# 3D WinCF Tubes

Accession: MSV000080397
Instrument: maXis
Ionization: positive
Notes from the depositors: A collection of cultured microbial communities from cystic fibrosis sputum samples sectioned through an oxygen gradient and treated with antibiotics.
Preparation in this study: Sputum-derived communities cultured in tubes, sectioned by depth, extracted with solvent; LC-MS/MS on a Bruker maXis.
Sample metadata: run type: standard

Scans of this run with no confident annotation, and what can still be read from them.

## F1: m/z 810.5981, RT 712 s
60.9373 72; 76.0186 65; 87.0357 69; 117.0897 72 [C6H13O2+]; 123.1110 69; 124.9375 63; 146.9792 209; 149.1326 88 [C11H17+]; 167.9759 62; 184.0725 999; 185.0766 156; 303.0853 64; 446.1628 74; 503.3507 63; 524.3686 83 [C26H55NO7P+]; 530.3013 60; 537.1349 58; 603.5391 92; 611.3033 67; 624.4976 110 [C33H71NO7P+]; 625.5102 135 [C34H74O7P+]; 739.4824 64; 750.5054 119; 751.5436 111; 806.5590 95; 807.5657 82; 808.5779 229; 810.5980 129 [C46H85NO8P+ precursor]
Call: C46H85NO8P+; most likely C46H84NO8P as [M+H]+. No structure assigned. Likely class: Glycerophospholipids.

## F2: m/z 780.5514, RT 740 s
80.9441 156; 86.0959 168 [C5H12N+]; 111.1124 168; 146.9799 999; 162.0490 134; 162.9917 147; 184.0699 528; 184.0951 147; 215.1646 159 [C12H23O3+]; 253.9211 152; 306.2706 136; 437.9748 134; 570.2063 138; 575.4947 704; 576.5101 136; 577.5118 263; 597.4847 877; 598.4896 297; 598.5569 168 [C40H72NO2+]; 599.4983 349; 600.3237 168; 600.5049 184; 721.4849 886; 722.4813 320; 723.4873 245; 724.4818 206 [C38H72NNaO8P+ loss of C4H8]; 778.5539 161; 780.5442 813 [C42H80NNaO8P+ precursor]
Call: The ion is C42H80NNaO8P+.

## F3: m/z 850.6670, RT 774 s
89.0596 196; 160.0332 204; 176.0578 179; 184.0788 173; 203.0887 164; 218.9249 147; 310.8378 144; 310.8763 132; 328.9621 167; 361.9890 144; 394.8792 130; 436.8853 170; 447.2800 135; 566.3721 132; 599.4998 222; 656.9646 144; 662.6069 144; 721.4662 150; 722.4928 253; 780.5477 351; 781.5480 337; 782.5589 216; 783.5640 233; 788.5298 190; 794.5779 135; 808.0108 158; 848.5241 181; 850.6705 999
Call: Ion formula probably C48H93NNaO9+. Another ion of the same compound would help confirm this. Some main peaks are unassigned, so the spectrum may be mixed.

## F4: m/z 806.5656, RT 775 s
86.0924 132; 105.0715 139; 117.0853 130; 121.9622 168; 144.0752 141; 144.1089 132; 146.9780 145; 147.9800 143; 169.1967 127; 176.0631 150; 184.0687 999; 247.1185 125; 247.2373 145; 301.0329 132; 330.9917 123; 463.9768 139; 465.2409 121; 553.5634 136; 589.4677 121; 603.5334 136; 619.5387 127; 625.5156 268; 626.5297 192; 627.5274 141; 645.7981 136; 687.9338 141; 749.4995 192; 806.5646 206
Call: Ion formula probably C46H81NO8P+.

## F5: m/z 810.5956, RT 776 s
86.1072 61; 124.9954 55; 144.0709 57; 146.9826 137 [C4H4O4P+]; 150.1012 59; 151.0787 56; 170.1135 68; 175.1335 58 [C9H19O3+]; 176.0739 59; 184.0725 999; 185.0723 90; 241.1429 74 [C13H21O4+]; 412.8603 58; 438.7994 55; 465.2372 57; 524.0123 59; 625.5079 144; 626.5334 68; 671.0164 57; 749.5029 127; 750.5054 159; 751.5247 125 [C43H76O8P+ loss of C3H9N]; 752.5192 74 [C42H75NO8P+ loss of C4H10]; 753.9650 73; 769.4806 58; 807.5730 58; 808.5817 184; 810.5969 166 [C46H85NO8P+ precursor]
Call: Probably PC 38:4, C46H84NO8P, as [M+H]+.

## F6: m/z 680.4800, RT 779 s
117.0896 108; 121.1053 111; 135.0282 110; 175.0964 110; 209.0845 123; 217.1959 134 [C16H25+]; 282.2782 115 [C18H36NO+]; 297.3056 115; 298.0087 102; 316.8741 113; 347.9781 100; 353.2265 106 [C27H29+]; 377.0829 100; 411.0561 108; 439.2031 215 [C26H32O4P+]; 440.2045 204; 495.2648 544 [C30H40O4P+]; 496.2659 381; 497.2659 162; 549.6600 113; 551.3240 999 [C34H48O4P+]; 552.3273 204; 553.3278 164; 573.4100 110; 607.3909 683 [C38H56O4P+ loss of C4H11N]; 608.3958 361; 663.4519 727 [C42H64O4P+ loss of NH3]; 664.4447 134 [C41H63NO4P+ loss of CH4]
Call: Ion formula probably C42H67NO4P+.
Chance of each structure for C42H63O4P [M+NH4]+: Tris(2,4-di-tert-butylphenyl)phosphate, CC(C)(C)c1ccc(OP(=O)(Oc2ccc(C(C)(C)C)cc2C(C)(C)C)Oc2ccc(C(C)(C)C)cc2C(C)(C)C)c(C(C)(C)C)c1 30%; not listed 70%

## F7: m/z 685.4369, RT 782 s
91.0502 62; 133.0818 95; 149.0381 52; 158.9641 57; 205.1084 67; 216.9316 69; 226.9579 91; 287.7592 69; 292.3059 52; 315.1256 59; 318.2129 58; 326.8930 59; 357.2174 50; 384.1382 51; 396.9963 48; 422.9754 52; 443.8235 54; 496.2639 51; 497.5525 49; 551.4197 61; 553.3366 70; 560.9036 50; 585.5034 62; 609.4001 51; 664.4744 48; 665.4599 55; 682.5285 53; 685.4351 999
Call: Ion formula probably C42H63NaO4P+. Another ion of the same compound would help confirm this.

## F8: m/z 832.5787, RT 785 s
146.9863 172; 147.9865 134; 158.9639 160; 167.9965 186; 184.0727 999; 185.0756 207; 264.2686 146 [C18H34N+]; 265.2648 155; 299.1254 155; 407.2566 127; 492.9642 122; 619.6144 146; 631.6166 183; 648.5041 141; 648.6488 148; 649.5163 289; 649.6160 190 [C42H81O4+]; 650.5079 221; 688.6592 150; 747.5809 132; 761.5034 129 [C42H75NaO8P+ loss of C4H9N]; 763.5142 172; 766.5768 160 [C44H81NO7P+ loss of C2H3NaO]; 773.5089 188 [C43H75NaO8P+ loss of C3H9N]; 774.5076 141 [C42H74NNaO8P+ loss of C4H10]; 776.5825 165; 810.6899 129; 811.6927 141
Call: Ion formula probably C46H84NNaO8P+. Another ion of the same compound would help confirm this.
